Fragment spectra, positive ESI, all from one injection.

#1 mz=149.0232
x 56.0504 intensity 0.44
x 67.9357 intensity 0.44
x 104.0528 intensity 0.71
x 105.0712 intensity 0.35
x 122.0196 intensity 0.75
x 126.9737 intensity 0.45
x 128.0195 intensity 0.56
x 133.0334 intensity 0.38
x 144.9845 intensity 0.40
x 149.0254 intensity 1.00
No confident match or formula. Eluted at 3.3 min.

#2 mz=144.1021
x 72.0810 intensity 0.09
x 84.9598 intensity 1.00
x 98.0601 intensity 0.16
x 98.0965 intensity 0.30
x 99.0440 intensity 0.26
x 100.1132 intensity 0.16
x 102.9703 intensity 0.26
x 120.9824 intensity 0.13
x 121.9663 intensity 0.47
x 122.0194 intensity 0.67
The ion is C7H14NO2+. Some main peaks are unassigned, so the spectrum may be mixed. Eluted at 3.3 min.

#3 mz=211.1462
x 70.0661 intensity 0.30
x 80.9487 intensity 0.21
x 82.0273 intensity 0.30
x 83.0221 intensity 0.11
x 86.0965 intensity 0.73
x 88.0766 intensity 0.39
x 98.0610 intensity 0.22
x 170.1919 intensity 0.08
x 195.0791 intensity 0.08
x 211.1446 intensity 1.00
[M+H]+ of C11H18N2O2; a weak lead is Cyclo(proline-leucine), CC(C)CC1NC(=O)C2CCCN2C1=O or something close to it. Confidence 0.53. Eluted at 3.4 min.
Structure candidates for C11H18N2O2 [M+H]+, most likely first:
Cyclo(proline-leucine), CC(C)CC1NC(=O)C2CCCN2C1=O (0.53)
other (0.47)
Annotated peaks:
70.0661 C4H8N+
86.0965 C5H12N+
88.0766 C4H10NO+
98.0610 C5H8NO+
211.1446 C11H19N2O2+ precursor

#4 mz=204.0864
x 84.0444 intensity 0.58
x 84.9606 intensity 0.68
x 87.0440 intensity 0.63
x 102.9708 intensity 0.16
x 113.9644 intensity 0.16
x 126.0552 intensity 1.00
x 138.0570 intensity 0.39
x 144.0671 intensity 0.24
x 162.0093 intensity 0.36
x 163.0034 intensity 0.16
[M+H-H2O]+ of C8H15NO6; a weak lead is N-acetylglucosamine, CC(=O)NC1C(O)OC(CO)C(O)C1O or something close to it. Eluted at 3.7 min.

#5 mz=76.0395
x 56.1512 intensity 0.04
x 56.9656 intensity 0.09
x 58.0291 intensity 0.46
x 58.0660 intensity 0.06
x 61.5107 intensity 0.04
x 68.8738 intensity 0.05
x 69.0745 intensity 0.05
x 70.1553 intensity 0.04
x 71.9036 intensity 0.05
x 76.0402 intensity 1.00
Tentatively Glycine, NCC(=O)O (C2H5NO2, [M+H]+). Confidence 0.58. Eluted at 3.8 min.
Structure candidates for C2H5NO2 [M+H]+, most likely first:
Glycine, NCC(=O)O (0.58)
2-hydroxyacetamide, NC(=O)CO (0.13)
Acetohydroxamic acid, CC(=O)NO (0.07)
Methyl carbamate, COC(N)=O (0.06)
Methylcarbamic acid, CNC(=O)O (0.04)
other (0.12)
Annotated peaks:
58.0291 C2H4NO+
76.0402 C2H6NO2+ precursor

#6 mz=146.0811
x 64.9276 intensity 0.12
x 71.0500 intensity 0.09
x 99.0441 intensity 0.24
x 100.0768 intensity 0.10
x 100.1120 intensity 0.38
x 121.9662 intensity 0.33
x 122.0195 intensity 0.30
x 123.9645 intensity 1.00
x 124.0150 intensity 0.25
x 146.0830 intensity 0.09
The ion is C6H12NO3+. Some main peaks are unassigned, so the spectrum may be mixed. Eluted at 3.9 min.

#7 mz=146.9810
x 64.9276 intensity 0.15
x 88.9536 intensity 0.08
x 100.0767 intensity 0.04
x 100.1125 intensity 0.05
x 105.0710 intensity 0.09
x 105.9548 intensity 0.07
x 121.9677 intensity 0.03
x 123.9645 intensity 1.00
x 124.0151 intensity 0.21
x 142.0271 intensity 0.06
Reads as inorganic or metal-containing ion. Confidence 0.80. Eluted at 4.0 min.

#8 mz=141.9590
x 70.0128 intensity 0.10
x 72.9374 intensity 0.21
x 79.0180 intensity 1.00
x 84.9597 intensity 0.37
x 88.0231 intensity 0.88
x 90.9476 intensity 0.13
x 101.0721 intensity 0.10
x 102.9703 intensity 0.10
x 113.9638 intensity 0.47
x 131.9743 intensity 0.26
Reads as inorganic or metal-containing ion. Confidence 0.80. Eluted at 4.2 min.

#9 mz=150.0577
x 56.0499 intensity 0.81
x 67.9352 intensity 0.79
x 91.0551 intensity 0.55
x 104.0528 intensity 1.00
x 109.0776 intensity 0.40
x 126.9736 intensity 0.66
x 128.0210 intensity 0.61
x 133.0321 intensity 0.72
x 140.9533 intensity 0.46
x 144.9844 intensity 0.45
Mass differences fit NH3 to 133.0321, CH2O2 to 104.0528. Fragments with one fitting formula: 91.0551 C7H7+, 56.0499 C3H6N+. Commonly read as 91.0551 (benzyl or tropylium), though other structures fit. Eluted at 4.2 min.

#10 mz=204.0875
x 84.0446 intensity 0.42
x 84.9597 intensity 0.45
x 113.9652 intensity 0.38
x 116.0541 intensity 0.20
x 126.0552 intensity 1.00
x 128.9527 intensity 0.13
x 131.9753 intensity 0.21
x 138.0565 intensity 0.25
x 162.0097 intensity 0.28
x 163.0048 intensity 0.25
[M+H-H2O]+ of C8H15NO6; a weak lead is N-acetylglucosamine, CC(=O)NC1C(O)OC(CO)C(O)C1O or something close to it. Eluted at 4.4 min.

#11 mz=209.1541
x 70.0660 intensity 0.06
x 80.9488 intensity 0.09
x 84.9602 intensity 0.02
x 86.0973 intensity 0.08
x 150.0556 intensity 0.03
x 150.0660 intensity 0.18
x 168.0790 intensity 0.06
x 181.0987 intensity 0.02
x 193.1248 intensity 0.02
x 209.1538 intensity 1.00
Fragments with one fitting formula: 86.0973 C5H12N+. Commonly read as 86.0973 (leucine or isoleucine immonium), though other structures fit. Eluted at 4.5 min.

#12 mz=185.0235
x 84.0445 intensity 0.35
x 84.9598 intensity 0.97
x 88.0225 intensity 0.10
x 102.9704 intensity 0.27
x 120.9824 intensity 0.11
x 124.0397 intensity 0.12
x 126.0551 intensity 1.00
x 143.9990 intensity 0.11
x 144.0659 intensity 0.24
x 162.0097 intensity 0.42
No annotation. Eluted at 4.6 min.

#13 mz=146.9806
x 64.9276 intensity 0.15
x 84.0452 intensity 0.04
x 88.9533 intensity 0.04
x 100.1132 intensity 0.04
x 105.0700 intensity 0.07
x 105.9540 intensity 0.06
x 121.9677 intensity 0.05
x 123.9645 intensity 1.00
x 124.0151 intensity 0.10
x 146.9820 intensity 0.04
Reads as inorganic or metal-containing ion. This scan alone may not settle the call. Confidence 0.78. Eluted at 4.6 min.

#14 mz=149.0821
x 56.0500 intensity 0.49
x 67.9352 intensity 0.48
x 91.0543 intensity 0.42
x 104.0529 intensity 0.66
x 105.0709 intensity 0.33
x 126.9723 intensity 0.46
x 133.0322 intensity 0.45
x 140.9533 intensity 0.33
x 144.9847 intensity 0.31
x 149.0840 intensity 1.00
Fragments with one fitting formula: 91.0543 C7H7+, 56.0500 C3H6N+. Commonly read as 91.0543 (benzyl or tropylium), though other structures fit. Eluted at 4.7 min.

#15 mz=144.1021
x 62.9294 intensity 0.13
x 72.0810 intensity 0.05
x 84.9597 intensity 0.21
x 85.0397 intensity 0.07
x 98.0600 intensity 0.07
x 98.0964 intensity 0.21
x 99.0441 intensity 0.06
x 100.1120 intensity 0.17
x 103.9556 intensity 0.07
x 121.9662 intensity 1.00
The ion is C7H14NO2+. Some main peaks are unassigned, so the spectrum may be mixed. Eluted at 4.9 min.

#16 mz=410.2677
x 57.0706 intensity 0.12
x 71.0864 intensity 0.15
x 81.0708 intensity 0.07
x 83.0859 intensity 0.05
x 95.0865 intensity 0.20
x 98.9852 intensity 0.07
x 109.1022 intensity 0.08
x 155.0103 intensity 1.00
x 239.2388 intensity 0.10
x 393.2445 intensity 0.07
[M+NH4]+ of C19H37O6P; a weak lead is CPA(16:0/0:0), CCCCCCCCCCCCCCCC(=O)OCC1COP(=O)(O)O1 or something close to it. Class: Glycerophospholipids. Confidence 0.69. Eluted at 5.0 min.
Structure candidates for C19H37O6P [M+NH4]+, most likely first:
CPA(16:0/0:0), CCCCCCCCCCCCCCCC(=O)OCC1COP(=O)(O)O1 (0.69)
other (0.31)
Annotated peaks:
57.0706 C4H9+
71.0864 C5H11+
81.0708 C6H9+
83.0859 C6H11+
95.0865 C7H11+
98.9852 H4O4P+
109.1022 C8H13+
155.0103 C3H8O5P+
239.2388 C16H31O+

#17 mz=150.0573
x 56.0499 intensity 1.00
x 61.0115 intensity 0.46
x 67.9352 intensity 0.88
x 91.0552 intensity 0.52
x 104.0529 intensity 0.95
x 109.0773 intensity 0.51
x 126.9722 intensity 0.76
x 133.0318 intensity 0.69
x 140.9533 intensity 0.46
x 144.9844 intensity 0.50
Ion formula probably C5H12NO2S+. This scan alone may not settle the call. Eluted at 5.0 min.

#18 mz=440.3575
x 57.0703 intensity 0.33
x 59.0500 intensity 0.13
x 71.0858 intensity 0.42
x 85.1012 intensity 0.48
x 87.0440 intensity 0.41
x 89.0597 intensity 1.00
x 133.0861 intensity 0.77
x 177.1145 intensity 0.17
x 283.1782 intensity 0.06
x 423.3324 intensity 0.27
[M+NH4]+ of C22H46O7; a weak lead is CCCCCCCCCCOCCOCCOCCOCCOCCOCCO or something close to it. Class: Organooxygen compounds. Confidence 0.62. Eluted at 5.1 min.
Structure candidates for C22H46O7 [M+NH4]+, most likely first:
CCCCCCCCCCOCCOCCOCCOCCOCCOCCO (0.62)
CC(C)CCCCCCCOCCOCCOCCOCCOCCOCCO (0.06)
other (0.32)
Annotated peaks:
57.0703 C4H9+
59.0500 C3H7O+
71.0858 C5H11+
85.1012 C6H13+
87.0440 C4H7O2+
89.0597 C4H9O2+
133.0861 C6H13O3+
423.3324 C22H47O7+

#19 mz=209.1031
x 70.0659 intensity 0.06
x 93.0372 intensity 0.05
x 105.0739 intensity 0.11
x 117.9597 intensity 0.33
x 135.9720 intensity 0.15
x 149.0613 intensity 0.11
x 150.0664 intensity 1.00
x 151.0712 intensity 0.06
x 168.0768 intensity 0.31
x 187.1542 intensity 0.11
Ion formula probably C9H13N4O2+. Confidence 0.80. Eluted at 5.3 min.
Annotated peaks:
70.0659 C4H8N+
150.0664 C7H8N3O+
168.0768 C7H10N3O2+

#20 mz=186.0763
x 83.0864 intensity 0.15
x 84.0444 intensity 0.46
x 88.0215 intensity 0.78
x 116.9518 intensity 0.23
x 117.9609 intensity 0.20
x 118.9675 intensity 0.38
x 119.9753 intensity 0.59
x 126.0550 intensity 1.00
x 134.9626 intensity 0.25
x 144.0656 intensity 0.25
The ion is C8H12NO4+. Some main peaks are unassigned, so the spectrum may be mixed. Eluted at 5.3 min.

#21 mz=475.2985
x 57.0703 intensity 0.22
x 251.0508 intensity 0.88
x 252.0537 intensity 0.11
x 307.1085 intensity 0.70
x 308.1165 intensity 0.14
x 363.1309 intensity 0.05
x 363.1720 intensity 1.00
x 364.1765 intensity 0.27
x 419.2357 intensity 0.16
Likely formula C28H43O4P ([M+H]+, ion C28H44O4P+). Class: Organic phosphoric acids and derivatives. Confidence 0.90. Eluted at 5.3 min.
Structure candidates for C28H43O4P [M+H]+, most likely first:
bis(2,4-ditert-butylphenyl) hydrogen phosphate, CC(C)(C)c1ccc(OP(=O)(O)Oc2ccc(C(C)(C)C)cc2C(C)(C)C)c(C(C)(C)C)c1 (0.30)
bis(2,6-ditert-butylphenyl) hydrogen phosphate, CC(C)(C)c1cccc(C(C)(C)C)c1OP(=O)(O)Oc1c(C(C)(C)C)cccc1C(C)(C)C (0.07)
CC(C)(C)CC(C)(C)c1ccc(OP(=O)(O)Oc2ccc(C(C)(C)CC(C)(C)C)cc2)cc1 (0.04)
bis(3,5-ditert-butylphenyl) hydrogen phosphate, CC(C)(C)c1cc(OP(=O)(O)Oc2cc(C(C)(C)C)cc(C(C)(C)C)c2)cc(C(C)(C)C)c1 (0.03)
other (0.56)
Annotated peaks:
57.0703 C4H9+
307.1085 C16H20O4P+
363.1720 C20H28O4P+
419.2357 C24H36O4P+

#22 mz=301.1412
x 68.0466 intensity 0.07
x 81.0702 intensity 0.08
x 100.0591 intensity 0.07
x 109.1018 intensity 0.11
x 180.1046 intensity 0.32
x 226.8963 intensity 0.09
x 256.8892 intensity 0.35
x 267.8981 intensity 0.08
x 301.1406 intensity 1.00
The ion is C16H22NaO4+. This ion alone may not settle the call. Eluted at 5.4 min.

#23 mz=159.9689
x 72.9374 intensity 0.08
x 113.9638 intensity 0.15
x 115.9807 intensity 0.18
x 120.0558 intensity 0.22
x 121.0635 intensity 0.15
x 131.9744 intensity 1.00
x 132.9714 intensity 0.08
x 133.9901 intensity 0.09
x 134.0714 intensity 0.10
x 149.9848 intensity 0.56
Reads as inorganic or metal-containing ion. Confidence 0.80. Eluted at 5.5 min.

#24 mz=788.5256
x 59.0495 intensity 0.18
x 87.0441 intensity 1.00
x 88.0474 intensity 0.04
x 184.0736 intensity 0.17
Fragments with one fitting formula: 87.0441 C4H7O2+, 59.0495 C3H7O+. Eluted at 5.5 min.

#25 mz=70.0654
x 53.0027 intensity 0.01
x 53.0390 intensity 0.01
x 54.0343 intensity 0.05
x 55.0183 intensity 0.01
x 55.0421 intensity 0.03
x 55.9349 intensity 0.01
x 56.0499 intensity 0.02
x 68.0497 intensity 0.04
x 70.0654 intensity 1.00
Likely formula C4H7N ([M+H]+, ion C4H8N+). Confidence 0.99. Eluted at 5.7 min.
Structure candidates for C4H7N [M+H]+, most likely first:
1-Pyrroline, C1=NCCC1 (0.15)
2-methylcyclopropan-1-imine, CC1CC1=N (0.04)
other (0.81)
Annotated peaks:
53.0390 C4H5+
54.0343 C3H4N+
56.0499 C3H6N+
70.0654 C4H8N+ precursor

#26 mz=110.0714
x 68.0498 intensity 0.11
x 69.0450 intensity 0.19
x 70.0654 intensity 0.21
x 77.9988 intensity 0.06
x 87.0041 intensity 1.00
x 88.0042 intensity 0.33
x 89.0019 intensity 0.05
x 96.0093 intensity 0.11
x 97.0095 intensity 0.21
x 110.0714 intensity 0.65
The ion is C5H8N3+. This scan alone may not settle the call. Some main peaks are unassigned, so the spectrum may be mixed. Eluted at 5.7 min.

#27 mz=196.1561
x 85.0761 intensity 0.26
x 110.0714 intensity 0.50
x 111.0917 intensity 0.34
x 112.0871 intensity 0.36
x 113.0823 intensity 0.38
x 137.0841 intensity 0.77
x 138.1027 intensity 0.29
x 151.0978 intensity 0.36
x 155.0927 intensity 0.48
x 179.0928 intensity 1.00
Ion formula probably C9H18N5+. Confidence 0.88. Eluted at 5.9 min.
Annotated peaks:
85.0761 C4H9N2+
110.0714 C5H8N3+
111.0917 C6H11N2+
112.0871 C5H10N3+
113.0823 C4H9N4+
138.1027 C7H12N3+
151.0978 C7H11N4+

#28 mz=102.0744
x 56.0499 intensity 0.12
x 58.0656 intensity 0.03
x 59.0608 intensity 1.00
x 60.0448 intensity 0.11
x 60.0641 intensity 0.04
Likely formula C4H8N2O ([M+H]+, ion C4H9N2O+). What was isolated is the M+1 isotope of that ion. Confidence 0.74. Eluted at 7.7 min.

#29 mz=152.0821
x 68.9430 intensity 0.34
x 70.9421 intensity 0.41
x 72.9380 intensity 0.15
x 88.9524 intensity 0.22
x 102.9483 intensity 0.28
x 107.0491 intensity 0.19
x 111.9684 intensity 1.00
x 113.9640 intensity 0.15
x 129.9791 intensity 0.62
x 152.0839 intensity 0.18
The ion is C7H10N3O+. Some main peaks are unassigned, so the spectrum may be mixed. Eluted at 8.1 min.

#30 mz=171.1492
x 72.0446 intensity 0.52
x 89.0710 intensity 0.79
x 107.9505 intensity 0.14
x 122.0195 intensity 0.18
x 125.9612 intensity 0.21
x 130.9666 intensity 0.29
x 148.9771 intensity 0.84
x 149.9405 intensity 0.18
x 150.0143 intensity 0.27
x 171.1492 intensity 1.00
Ion formula probably C9H19N2O+. Eluted at 9.0 min.

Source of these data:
Acquired on: Q-Exactive
Run details: run type: blank
Data set: Mouse Fecal Metabolites
Tags: Mouse, Fecal, Feces
